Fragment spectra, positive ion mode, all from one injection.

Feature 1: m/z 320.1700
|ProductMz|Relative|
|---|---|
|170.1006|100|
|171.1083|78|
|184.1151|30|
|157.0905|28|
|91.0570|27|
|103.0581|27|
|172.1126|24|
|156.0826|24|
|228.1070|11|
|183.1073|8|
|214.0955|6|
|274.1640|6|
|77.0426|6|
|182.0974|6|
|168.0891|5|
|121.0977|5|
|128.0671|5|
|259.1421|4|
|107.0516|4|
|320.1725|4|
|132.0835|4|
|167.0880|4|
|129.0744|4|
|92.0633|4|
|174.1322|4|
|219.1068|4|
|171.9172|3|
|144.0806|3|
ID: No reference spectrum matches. Candidate ion formulas, none certain: C18H26NO2S+ (score 0.41, explains 59%). Low-mass fragments fit 168.0891 C6H10N5O+, 156.0826 C11H10N+, 121.0977 C4H13N2O2+. Eluted at 339 s.

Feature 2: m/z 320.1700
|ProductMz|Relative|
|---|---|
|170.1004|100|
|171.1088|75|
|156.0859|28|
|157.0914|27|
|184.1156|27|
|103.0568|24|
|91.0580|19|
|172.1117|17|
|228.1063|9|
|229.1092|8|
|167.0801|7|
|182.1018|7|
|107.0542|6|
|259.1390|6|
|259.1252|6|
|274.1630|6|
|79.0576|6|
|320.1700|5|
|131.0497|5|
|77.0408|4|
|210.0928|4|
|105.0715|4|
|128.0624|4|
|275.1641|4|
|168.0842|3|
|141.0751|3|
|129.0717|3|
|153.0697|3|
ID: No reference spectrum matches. Candidate ion formulas, none certain: C18H26NO2S+ (score 0.30, explains 50%). Eluted at 336 s.

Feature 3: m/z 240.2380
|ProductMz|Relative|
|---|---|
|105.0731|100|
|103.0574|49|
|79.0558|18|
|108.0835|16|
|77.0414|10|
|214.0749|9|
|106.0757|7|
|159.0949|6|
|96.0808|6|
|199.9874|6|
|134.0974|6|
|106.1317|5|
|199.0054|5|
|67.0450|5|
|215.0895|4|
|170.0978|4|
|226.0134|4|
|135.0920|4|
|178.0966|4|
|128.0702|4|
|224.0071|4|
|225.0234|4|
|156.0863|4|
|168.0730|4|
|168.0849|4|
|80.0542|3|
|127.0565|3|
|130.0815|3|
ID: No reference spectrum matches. No formula scored well. Eluted at 322 s.

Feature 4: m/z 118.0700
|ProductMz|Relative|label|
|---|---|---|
|91.0572|100||
|89.0417|99|C4H9S+ (CH3N lost)|
|90.0495|45||
|118.0676|25||
|77.0407|14||
|65.0420|9||
|92.0597|8||
|100.0355|7||
|62.0186|7||
|88.0346|5||
|93.0630|4||
|66.0411|3||
|110.0193|3||
|63.0272|3||
|85.0079|2||
|78.0454|2||
|78.0309|2||
|75.0298|2||
ID: Ion formula probably C5H12NS+. A better scan would help confirm this. Confidence 0.83. Eluted at 342 s.

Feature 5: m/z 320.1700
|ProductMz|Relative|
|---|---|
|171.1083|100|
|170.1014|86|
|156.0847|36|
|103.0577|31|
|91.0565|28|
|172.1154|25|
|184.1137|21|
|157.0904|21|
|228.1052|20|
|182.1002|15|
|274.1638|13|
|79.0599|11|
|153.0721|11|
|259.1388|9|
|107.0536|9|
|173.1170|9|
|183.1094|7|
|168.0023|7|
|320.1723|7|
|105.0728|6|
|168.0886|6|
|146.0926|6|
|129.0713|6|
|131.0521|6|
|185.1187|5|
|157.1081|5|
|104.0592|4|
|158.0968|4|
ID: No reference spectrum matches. Candidate ion formulas, none certain: C18H26NO2S+ (score 0.45, explains 60%). Losses from the precursor: CH2O2 to 274.1638. Low-mass fragments fit 129.0713 C10H9+. Eluted at 337 s.

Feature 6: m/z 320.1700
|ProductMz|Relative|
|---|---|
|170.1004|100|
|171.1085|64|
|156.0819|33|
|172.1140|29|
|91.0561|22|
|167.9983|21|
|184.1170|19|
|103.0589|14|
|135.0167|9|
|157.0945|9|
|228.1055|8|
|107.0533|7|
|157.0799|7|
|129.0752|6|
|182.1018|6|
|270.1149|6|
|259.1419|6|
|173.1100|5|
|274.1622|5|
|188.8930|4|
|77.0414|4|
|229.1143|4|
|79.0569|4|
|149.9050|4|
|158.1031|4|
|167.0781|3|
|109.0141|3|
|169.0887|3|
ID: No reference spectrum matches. Candidate ion formulas, none certain: C18H26NO2S+ (score 0.51, explains 58%). If right, neutral C18H25NO2S, [M+H]+. Assuming C18H26NO2S+: fragments: 184.1170 C10H18NS+, 182.1018 C10H16NS+, 170.1004 C9H16NS+, 156.0819 C11H10N+, 107.0533 C4H11OS+, 103.0589 C5H11S+. Eluted at 334 s.

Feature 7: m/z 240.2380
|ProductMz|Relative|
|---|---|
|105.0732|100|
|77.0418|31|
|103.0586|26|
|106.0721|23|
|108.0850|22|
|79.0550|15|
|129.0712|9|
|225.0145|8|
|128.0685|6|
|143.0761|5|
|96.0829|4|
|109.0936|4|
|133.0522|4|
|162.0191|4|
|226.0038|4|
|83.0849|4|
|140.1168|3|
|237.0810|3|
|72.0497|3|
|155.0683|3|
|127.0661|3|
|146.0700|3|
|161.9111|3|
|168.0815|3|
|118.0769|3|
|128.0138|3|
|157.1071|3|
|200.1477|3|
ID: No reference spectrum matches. No formula scored well. Eluted at 321 s.

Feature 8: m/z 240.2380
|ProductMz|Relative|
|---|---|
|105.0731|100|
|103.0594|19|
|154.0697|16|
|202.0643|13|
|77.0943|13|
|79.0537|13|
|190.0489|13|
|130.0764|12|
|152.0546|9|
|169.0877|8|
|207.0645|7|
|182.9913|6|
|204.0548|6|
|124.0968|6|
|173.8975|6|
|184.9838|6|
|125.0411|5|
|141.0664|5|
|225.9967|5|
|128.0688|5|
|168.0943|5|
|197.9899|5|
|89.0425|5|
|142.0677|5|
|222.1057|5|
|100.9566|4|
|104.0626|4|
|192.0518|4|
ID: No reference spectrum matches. No formula scored well. Eluted at 323 s.

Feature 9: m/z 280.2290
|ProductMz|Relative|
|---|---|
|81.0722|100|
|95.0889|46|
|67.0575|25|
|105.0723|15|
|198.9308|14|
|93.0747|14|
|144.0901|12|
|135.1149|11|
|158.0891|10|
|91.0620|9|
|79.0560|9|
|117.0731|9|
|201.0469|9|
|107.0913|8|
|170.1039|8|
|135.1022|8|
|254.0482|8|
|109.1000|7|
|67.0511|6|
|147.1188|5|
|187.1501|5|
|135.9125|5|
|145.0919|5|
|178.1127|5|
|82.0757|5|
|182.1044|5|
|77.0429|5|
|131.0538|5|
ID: Ion formula probably C17H30NO2+. Some main peaks are unassigned, so the spectrum may be mixed. Eluted at 317 s.

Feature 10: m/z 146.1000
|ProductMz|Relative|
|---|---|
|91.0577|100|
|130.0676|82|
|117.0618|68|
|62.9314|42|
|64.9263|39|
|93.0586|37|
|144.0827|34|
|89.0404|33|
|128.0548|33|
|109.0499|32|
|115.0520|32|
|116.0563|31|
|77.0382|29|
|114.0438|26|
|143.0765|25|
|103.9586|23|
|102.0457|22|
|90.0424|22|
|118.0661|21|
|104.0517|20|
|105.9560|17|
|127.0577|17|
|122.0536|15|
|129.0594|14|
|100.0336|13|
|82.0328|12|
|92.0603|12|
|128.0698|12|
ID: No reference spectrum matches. No formula scored well. Losses from the precursor: C3H6 to 104.0517. Eluted at 341 s.

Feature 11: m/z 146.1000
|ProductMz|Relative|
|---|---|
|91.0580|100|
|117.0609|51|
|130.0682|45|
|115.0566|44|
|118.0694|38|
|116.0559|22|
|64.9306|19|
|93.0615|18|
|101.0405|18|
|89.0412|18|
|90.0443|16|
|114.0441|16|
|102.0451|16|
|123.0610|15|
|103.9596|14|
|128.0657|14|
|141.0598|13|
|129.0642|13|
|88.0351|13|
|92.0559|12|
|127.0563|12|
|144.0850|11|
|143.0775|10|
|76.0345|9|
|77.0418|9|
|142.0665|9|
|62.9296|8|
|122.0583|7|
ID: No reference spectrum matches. No formula scored well. Losses from the precursor: C2H4 to 118.0694, CH5N to 115.0566, C2H7N to 101.0405. Eluted at 343 s.

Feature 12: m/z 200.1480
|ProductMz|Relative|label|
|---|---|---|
|105.0733|100|C5H13S+ (C6H9N lost)|
|103.0577|40|C5H11S+ (C6H11N lost)|
|77.0413|33||
|108.0864|24||
|79.0563|19||
|106.0755|14||
|115.0589|8|C6H11S+ (C5H11N lost)|
|94.0692|8||
|107.0810|7||
|169.0874|5||
|165.9853|5||
|147.1203|4|C8H19S+ (C3H3N lost)|
|198.1294|3||
|92.0628|3||
|89.9403|3||
|96.0847|2||
|183.1131|2||
|81.0649|2||
|158.9555|2||
|170.0938|2||
|88.9790|2||
|95.0722|2||
|157.0889|2||
|67.0591|2||
|80.0481|2||
|109.0893|2||
|121.0987|2||
|160.1014|2||
ID: Ion formula probably C11H22NS+. Confidence 0.58. Eluted at 309 s.

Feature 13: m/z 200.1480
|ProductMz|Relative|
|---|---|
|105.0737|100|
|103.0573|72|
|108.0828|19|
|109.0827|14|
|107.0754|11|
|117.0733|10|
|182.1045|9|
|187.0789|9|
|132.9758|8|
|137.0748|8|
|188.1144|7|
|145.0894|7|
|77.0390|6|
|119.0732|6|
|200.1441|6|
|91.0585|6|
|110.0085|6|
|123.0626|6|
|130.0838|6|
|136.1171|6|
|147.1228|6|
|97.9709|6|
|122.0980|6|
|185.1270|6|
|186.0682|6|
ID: Ion formula probably C11H22NS+. Eluted at 308 s.

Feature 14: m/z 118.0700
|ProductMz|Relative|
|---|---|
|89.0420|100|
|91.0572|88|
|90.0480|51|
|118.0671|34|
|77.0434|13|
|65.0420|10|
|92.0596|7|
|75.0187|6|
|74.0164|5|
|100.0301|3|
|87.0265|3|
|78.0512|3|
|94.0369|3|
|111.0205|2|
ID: Ion formula probably C5H12NS+. A better scan would help confirm this. Eluted at 343 s.

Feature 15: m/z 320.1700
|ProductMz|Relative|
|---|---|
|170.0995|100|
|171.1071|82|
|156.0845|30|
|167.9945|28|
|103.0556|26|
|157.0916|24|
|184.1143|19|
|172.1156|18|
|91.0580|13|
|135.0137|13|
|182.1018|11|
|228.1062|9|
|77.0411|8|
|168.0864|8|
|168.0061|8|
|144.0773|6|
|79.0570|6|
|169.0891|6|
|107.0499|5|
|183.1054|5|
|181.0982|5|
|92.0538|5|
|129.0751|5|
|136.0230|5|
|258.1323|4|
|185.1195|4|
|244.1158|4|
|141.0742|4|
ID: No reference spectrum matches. No formula scored well. Low-mass fragments fit 144.0773 C5H10N3O2+, 107.0499 C7H7O+, 103.0556 C8H7+. Eluted at 333 s.

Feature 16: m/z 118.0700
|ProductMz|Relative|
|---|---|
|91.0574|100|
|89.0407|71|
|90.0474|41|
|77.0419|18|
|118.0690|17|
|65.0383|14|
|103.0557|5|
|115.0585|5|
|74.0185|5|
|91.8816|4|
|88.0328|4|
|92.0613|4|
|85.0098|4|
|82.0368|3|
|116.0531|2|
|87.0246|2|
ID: Ion formula probably C5H12NS+. A better scan would help confirm this. Eluted at 345 s.

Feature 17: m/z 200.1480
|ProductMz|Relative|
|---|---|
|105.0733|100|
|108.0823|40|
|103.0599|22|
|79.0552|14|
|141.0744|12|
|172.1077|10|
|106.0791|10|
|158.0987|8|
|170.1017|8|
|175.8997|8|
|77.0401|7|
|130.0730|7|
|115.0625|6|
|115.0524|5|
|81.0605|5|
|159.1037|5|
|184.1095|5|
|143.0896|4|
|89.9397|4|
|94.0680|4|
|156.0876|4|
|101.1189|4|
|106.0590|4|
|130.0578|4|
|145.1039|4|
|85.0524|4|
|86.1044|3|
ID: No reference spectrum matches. Candidate ion formulas, none certain: C11H22NS+ (score 0.64, explains 48%). If right, neutral C11H21NS, [M+H]+. Assuming C11H22NS+: peaks explained: 170.1017 C9H16NS+, 143.0896 C8H15S+, 141.0744 C8H13S+, 108.0823 C7H10N+, 105.0733 C5H13S+, 79.0552 C6H7+, 77.0401 C6H5+. Losses from the precursor: C3H9N to 141.0744. Eluted at 315 s.

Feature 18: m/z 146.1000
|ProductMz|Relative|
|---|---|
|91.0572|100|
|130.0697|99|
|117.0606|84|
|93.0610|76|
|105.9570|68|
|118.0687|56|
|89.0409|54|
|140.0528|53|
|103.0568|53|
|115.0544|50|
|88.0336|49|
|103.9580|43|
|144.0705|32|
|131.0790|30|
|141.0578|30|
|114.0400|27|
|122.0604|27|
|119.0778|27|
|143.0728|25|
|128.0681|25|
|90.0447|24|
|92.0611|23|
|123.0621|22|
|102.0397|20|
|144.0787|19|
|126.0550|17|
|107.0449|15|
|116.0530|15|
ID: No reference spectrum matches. No formula scored well. Losses from the precursor: C2H4 to 118.0687. Eluted at 341 s.

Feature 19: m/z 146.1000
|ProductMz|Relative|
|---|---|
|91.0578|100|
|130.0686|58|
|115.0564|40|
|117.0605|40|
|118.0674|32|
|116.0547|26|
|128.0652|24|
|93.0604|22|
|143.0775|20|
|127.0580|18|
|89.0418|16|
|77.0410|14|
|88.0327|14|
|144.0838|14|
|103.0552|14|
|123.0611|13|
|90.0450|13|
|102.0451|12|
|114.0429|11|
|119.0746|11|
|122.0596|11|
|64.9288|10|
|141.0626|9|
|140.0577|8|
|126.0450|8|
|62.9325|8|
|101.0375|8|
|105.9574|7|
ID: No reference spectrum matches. No formula scored well. Losses from the precursor: C2H4 to 118.0674, CH5N to 115.0564. Eluted at 344 s.

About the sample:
Organism: Bacillus velezensis and Burkholderia glumae
Mass spectrometer: Xevo G2 Q-Tof
Preparation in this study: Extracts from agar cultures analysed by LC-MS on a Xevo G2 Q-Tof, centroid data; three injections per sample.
Study design: Bacillus velezensis was grown alone and in co-culture with the pathogens Burkholderia glumae, Gaeumannomyces graminis and Rhizoctonia solani on LB or PDA. Extracts from monocultures, co-culture zones and interaction zones were compared with medium blanks to study metabolites produced during antagonism.
Sample: treatment: co-culture with B. glumae; setting: co-culture zone, B. velezensis side
Project: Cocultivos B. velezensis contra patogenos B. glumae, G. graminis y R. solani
